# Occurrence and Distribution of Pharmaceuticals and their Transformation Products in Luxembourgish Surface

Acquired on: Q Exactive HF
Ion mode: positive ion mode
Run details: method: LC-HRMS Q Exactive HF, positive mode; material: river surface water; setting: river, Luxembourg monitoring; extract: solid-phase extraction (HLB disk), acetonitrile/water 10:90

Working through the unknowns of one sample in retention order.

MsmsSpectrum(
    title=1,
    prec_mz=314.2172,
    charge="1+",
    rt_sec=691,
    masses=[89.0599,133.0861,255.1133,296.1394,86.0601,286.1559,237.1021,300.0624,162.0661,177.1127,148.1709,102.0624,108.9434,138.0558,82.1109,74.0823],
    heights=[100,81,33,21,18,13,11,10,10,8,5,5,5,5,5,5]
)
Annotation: C13H32NO7+; most likely C13H28O7 as [M+NH4]+. No structure assigned. This scan alone may not settle the call.
Chance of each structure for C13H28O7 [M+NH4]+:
  hexaethylene glycol monomethyl ether, COCCOCCOCCOCCOCCOCCO 0.45
  OCCCOCCOCCOCCOCCOCCO 0.05
  not listed 0.50
Annotated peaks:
  89.0599: C4H9O2+
  133.0861: C6H13O3+

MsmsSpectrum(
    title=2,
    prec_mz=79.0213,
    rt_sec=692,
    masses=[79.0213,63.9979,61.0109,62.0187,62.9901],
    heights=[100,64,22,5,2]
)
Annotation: Dimethyl sulfoxide, C[S+](C)[O-]; C2H6OS, [M+H]+. No standard was run.
Chance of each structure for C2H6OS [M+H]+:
  Dimethyl sulfoxide, C[S+](C)[O-] 0.90
  not listed 0.10
Annotated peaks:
  61.0109: C2H5S+ (loss of H2O)
  79.0213: precursor

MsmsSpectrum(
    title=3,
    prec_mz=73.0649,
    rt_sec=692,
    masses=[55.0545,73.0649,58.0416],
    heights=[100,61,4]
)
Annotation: C4H9O+; most likely C4H8O as [M+H]+. No structure assigned.
Chance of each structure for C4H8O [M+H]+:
  Butanone, CCC(C)=O 0.47
  2-methylpropanal, CC(C)C=O 0.11
  not listed 0.42
Annotated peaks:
  55.0545: C4H7+ (loss of H2O)
  73.0649: precursor
